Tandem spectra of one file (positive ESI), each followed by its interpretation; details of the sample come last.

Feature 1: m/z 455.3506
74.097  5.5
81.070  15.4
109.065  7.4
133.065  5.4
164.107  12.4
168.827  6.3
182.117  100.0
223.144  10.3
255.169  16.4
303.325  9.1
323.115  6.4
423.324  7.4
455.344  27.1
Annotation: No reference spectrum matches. No formula scored well. Fragments with one fitting formula: 164.107 C10H14NO+, 133.065 C9H9O+, 109.065 C7H9O+, 81.070 C6H9+, 74.097 C4H12N+. Elutes at 5.2 min.

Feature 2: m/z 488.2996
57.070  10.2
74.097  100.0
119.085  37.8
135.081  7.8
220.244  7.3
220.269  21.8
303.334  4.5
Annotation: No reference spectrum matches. Ranked ion formulas (unconfirmed): C28H42NO6+ (48% of fragment height). Fragments with one fitting formula: 135.081 C9H11O+, 119.085 C9H11+, 74.097 C4H12N+. Elutes at 5.0 min.

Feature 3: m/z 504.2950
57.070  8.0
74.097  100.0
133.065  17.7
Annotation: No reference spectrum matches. Ranked ion formulas (unconfirmed): C28H42NO7+ (65% of fragment height). If C28H42NO7+: peaks explained: 133.065 C9H9O+, 57.070 C4H9+. Elutes at 4.9 min.

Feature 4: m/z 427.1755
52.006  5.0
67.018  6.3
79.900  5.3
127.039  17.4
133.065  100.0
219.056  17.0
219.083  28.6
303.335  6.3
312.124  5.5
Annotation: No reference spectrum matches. No formula scored well. Fragments with one fitting formula: 127.039 C6H7O3+, 67.018 C4H3O+. Elutes at 5.2 min.

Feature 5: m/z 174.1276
57.034  2.3
118.065  10.8 [C8H8N+]
132.081  27.0 [C9H10N+]
144.081  2.9 [C10H10N+]
145.088  4.6 [C10H11N+•]
146.095  2.1
158.096  2.2 [C11H12N+]
159.104  8.3 [C11H13N+•]
174.128  100.0 [C12H16N+ precursor]
Annotation: Likely 2,2,4-Trimethyl-1,2-dihydroquinoline, CC1=CC(C)(C)Nc2ccccc21 (C12H15N, [M+H]+). Confidence 0.86. Elutes at 5.0 min.
Chance of each structure for C12H15N [M+H]+: 86% 2,2,4-Trimethyl-1,2-dihydroquinoline, CC1=CC(C)(C)Nc2ccccc21 | 14% other

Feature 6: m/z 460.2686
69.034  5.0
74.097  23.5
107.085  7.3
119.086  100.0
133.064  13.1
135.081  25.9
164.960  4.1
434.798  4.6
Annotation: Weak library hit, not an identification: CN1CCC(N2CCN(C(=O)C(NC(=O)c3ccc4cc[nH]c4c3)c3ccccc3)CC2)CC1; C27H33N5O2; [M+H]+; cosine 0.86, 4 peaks. Ranked ion formulas (unconfirmed): C26H38NO6+ (51% of fragment height). Fragments with one fitting formula: 135.081 C9H11O+, 119.086 C9H11+, 107.085 C8H11+. Elutes at 5.4 min.

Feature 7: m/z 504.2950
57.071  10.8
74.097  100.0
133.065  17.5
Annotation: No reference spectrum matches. Ranked ion formulas (unconfirmed): C28H42NO7+ (69% of fragment height). Fragments with one fitting formula: 74.097 C4H12N+. Elutes at 5.0 min.

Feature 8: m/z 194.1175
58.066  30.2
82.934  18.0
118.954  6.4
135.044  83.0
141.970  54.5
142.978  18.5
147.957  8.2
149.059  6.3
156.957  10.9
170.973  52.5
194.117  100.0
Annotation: Composition C11H16NO2+; not identified further. This scan alone may not settle the call. Elutes at 4.9 min.

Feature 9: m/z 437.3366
56.050  71.2 [C3H6N+]
81.070  18.8 [C6H9+]
82.066  7.6 [C5H8N+]
109.065  7.3 [C7H9O+]
136.112  12.9 [C9H14N+]
154.122  13.6 [C9H16NO+]
164.107  42.3 [C10H14NO+]
166.123  10.0 [C10H16NO+]
181.098  4.3 [C9H13N2O2+]
182.117  100.0 [C10H16NO2+]
219.149  17.8 [C13H19N2O+]
220.206  10.2 [C15H26N+]
224.876  6.6
224.897  4.4
237.159  21.4 [C13H21N2O2+]
238.217  5.4 [C15H28NO+]
306.247  4.1
437.336  57.0 [C25H45N2O4+ precursor]
Annotation: Ion formula probably C25H45N2O4+. Confidence 0.53. Elutes at 5.0 min.

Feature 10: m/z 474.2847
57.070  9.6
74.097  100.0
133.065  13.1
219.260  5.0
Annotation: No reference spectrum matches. Ranked ion formulas (unconfirmed): C27H40NO6+ (75% of fragment height). If C27H40NO6+: assigned ions: 133.065 C9H9O+, 74.097 C4H12N+, 57.070 C4H9+. Elutes at 5.4 min.

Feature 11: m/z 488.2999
57.070  10.0 [C4H9+]
74.097  100.0 [C4H12N+]
119.086  35.6 [C9H11+]
135.080  8.0 [C9H11O+]
Annotation: Ion formula probably C28H42NO6+. This scan alone may not settle the call. Confidence 0.72. Elutes at 5.3 min.

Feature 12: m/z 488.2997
57.071  11.2 [C4H9+]
74.097  100.0 [C4H12N+]
119.086  26.6 [C9H11+]
135.080  5.4 [C9H11O+]
Annotation: Ion formula probably C28H42NO6+. This scan alone may not settle the call. Confidence 0.72. Elutes at 5.3 min.

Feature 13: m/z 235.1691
57.071  21.0 [C4H9+]
81.070  4.5 [C6H9+]
83.085  5.6 [C6H11+]
95.086  5.9 [C7H11+]
107.086  15.9 [C8H11+]
109.101  9.8 [C8H13+]
119.085  9.9 [C9H11+]
121.101  13.3 [C9H13+]
123.117  5.9 [C9H15+]
133.065  7.4 [C9H9O+]
133.101  8.3 [C10H13+]
135.080  10.3 [C9H11O+]
137.096  6.7 [C9H13O+]
169.034  4.7
171.013  6.8
179.106  100.0 [C11H15O2+]
197.064  5.8
220.126  5.7
221.022  4.0
235.169  93.8 [C15H23O2+ precursor]
Annotation: Likely formula C15H22O2 ([M+H]+, ion C15H23O2+). Confidence 0.89. Elutes at 5.4 min.
Chance of each structure for C15H22O2 [M+H]+: 30% 3,5-Ditert-butyl-4-hydroxybenzaldehyde, CC(C)(C)c1cc(C=O)cc(C(C)(C)C)c1O | 10% 3,5-Di-tert-butylsalicylaldehyde, CC(C)(C)c1cc(C=O)c(O)c(C(C)(C)C)c1 | 60% other

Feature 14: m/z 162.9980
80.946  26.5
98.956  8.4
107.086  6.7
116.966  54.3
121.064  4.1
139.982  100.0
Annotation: Likely inorganic or metal-containing ion. Confidence 0.80. Elutes at 4.9 min.

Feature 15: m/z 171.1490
55.055  11.0 [C4H7+]
69.070  4.4 [C5H9+]
72.045  94.5 [C3H6NO+]
83.086  25.7 [C6H11+]
89.071  100.0 [C3H9N2O+]
171.149  87.2 [C9H19N2O+ precursor]
Annotation: Likely formula C9H18N2O ([M+H]+, ion C9H19N2O+). Confidence 0.90. Elutes at 5.3 min.
Chance of each structure for C9H18N2O [M+H]+: 28% 3-Cyclohexyl-1,1-dimethylurea, CN(C)C(=O)NC1CCCCC1 | 72% other

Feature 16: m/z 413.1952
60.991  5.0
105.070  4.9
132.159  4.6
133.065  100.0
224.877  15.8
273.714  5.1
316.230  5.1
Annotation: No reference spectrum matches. Ranked ion formulas (unconfirmed): C24H29O6+ (49% of fragment height). If C24H29O6+: assigned ions: 133.065 C9H9O+, 105.070 C8H9+, 60.991 CHO3+. Elutes at 4.9 min.

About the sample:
Species: Bacillus subtilis
MS platform: Q Exactive HF
Study design: Bacillus subtilis and Escherichia coli cultures were exposed to a pool of four xenobiotics (sulfamethoxazole, sulfadimethoxine, cyproconazole, asulam) to look for biotransformation products. Samples were taken over a time course, with a control run at each time point.
Preparation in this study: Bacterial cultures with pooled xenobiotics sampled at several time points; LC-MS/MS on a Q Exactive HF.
Method: Q Exactive HF
Time: time point 0
Data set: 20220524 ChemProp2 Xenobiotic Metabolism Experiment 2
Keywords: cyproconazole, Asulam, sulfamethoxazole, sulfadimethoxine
